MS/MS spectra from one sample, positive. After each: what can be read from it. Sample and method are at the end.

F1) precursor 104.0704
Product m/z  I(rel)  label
46.0737  6
56.0494  100  C3H6N+
58.0651  8  C3H8N+
61.0106  58
73.0999  5
87.0440  15  C4H7O2+
104.0709  9  C4H10NO2+ precursor
Call: Likely formula C4H9NO2 ([M+H]+, ion C4H10NO2+). Estimated probability 0.86. Retention 1062 s. Energy setting: 50.
Structure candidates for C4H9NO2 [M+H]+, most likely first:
- (3-aminooxetan-3-yl)methanol, NC1(CO)COC1 (0.11)
- none of these (0.89)

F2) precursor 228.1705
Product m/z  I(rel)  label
70.0653  62  C4H8N+
99.0915  41  C5H11N2+
127.0866  47  C6H11N2O+
183.1502  42
211.1440  100  C11H19N2O2+
Call: Likely formula C11H21N3O2 ([M+H]+, ion C11H22N3O2+). Class: Carboxylic acids and derivatives. Estimated probability 0.86. The spectrum may be mixed. Retention 1062 s. Energy setting: 50.

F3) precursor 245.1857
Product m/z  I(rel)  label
69.0701  5  C5H9+
70.0652  20  C4H8N+
86.0963  100  C5H12N+
120.0811  6  C8H10N+
Call: Tentatively H-Leu-Ile-OH, CCC(C)C(NC(=O)C(N)CC(C)C)C(=O)O or a related isomer (C12H24N2O3, [M+H]+). Class: Carboxylic acids and derivatives. Estimated probability 0.58. Retention 1062 s. Energy setting: 50.

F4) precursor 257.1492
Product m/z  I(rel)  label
52.0418  12
84.0809  18  C5H10N+
98.0603  30  C5H8NO+
98.0963  100  C6H12N+
133.0805  10
Call: Best ion formula, uncertain: C12H21N2O4+. Class: Carboxylic acids and derivatives. Estimated probability 0.52. The spectrum may be mixed. Retention 1064 s. Energy setting: 50.

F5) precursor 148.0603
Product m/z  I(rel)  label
56.0496  43  C3H6N+
84.0442  100  C4H6NO+
84.0807  35
85.0839  36
Call: Tentatively glutamic acid, NC(CCC(=O)O)C(=O)O or a related isomer (C5H9NO4, [M+H]+). Class: Carboxylic acids and derivatives. Estimated probability 0.53. The spectrum may be mixed. Retention 1062 s. Energy setting: 50.
Structure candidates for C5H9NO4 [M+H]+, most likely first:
- glutamic acid, NC(CCC(=O)O)C(=O)O (0.43)
- 4-Hydroxyglutamate semialdehyde, NC(CC(O)C=O)C(=O)O (0.05)
- none of these (0.52)

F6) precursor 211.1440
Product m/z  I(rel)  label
70.0651  53  C4H8N+
72.0807  25  C4H10N+
84.0809  100  C5H10N+
95.0794  14
98.0601  42  C5H8NO+
183.1152  14
Call: Likely formula C11H18N2O2 ([M+H]+, ion C11H19N2O2+). Estimated probability 0.84. The spectrum may be mixed. Retention 1063 s. Energy setting: 50.
Structure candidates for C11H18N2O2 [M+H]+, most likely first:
- Cyclo(proline-leucine), CC(C)CC1NC(=O)C2CCCN2C1=O (0.16)
- CC(C)C1C(=O)N2CCCC2C(=O)N1C (0.10)
- none of these (0.74)

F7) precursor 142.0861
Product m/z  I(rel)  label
57.9413  28
70.0650  100  C4H8N+
96.0807  62  C6H10N+
139.9189  25
142.0863  88  C7H12NO2+ precursor
Call: Likely formula C7H11NO2 ([M+H]+, ion C7H12NO2+). Estimated probability 0.71. Retention 1062 s. Energy setting: 50.

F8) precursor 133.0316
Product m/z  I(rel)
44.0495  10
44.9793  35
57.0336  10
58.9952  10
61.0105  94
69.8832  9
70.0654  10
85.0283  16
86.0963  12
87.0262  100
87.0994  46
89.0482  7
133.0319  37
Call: Precursor loses CH2O2 to 87.0262. Small ions: 85.0283 C4H5O2+, 57.0336 C3H5O+. The spectrum may be mixed. Retention 1064 s. Energy setting: 50.

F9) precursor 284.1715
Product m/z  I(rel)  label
84.0807  69  C5H10N+
99.0846  7
110.0711  100  C5H8N3+
156.0768  49  C6H10N3O2+
195.0019  7
Call: Likely lysylhistidine, NCCCCC(N)C(=O)NC(Cc1cnc[nH]1)C(=O)O or a close isomer (C12H21N5O3, [M+H]+). Class: Carboxylic acids and derivatives. Estimated probability 0.71. Retention 1063 s. Energy setting: 50.
Structure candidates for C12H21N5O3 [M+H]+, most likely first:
- lysylhistidine, NCCCCC(N)C(=O)NC(Cc1cnc[nH]1)C(=O)O (0.71)
- none of these (0.29)

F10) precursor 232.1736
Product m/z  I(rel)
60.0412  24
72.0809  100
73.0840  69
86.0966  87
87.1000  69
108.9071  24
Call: Tentatively ValylIsoleucine, CCC(C)C(NC(=O)C(N)C(C)C)C(=O)O or a related isomer (C11H22N2O3, [M+H]+). Class: Carboxylic acids and derivatives. The selected precursor is its M+1 isotope peak. Estimated probability 0.51. Retention 1063 s. Energy setting: 50.

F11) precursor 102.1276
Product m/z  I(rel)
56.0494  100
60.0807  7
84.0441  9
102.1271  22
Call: Ion formula C6H16N+; adduct and structure open. The spectrum may be mixed. Retention 1062 s. Energy setting: 50.

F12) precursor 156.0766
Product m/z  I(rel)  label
40.0593  7
82.0526  7
83.0603  10  C4H7N2+
110.0711  100  C5H8N3+
156.0773  10  C6H10N3O2+ precursor
Call: Likely formula C6H9N3O2 ([M+H]+, ion C6H10N3O2+). Estimated probability 0.84. Retention 1063 s. Energy setting: 50.
Structure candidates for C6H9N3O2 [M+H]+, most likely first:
- histidine, NC(Cc1c[nH]cn1)C(=O)O (0.43)
- none of these (0.57)

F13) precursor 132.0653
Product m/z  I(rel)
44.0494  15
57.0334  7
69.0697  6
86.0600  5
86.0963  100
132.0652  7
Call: Ion formula C5H10NO3+; adduct and structure open. Much of the strong signal is not assigned to this ion. The spectrum may be mixed. Retention 1064 s. Energy setting: 50.

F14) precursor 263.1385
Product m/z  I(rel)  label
70.0650  100  C4H8N+
120.0809  6  C8H10N+
127.9664  5
137.8297  5
141.1669  5
Call: Best ion formula, uncertain: C14H19N2O3+. Estimated probability 0.57. Retention 1062 s. Energy setting: 50.
Structure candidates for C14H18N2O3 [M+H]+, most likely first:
- Prolylyphenylalanine, O=C(O)C(Cc1ccccc1)NC(=O)C1CCCN1 (0.42)
- none of these (0.58)

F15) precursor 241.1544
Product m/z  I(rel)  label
70.0652  39  C4H8N+
82.0653  100  C5H8N+
187.0285  28
195.1501  35
Call: Likely formula C12H20N2O3 ([M+H]+, ion C12H21N2O3+). Class: Carboxylic acids and derivatives. Estimated probability 0.72. Retention 1064 s. Energy setting: 50.

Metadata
MS platform: Thermo Orbitrap Exploris 240
Run type: pooled QC
This injection: material: Bacterial cells
Dataset: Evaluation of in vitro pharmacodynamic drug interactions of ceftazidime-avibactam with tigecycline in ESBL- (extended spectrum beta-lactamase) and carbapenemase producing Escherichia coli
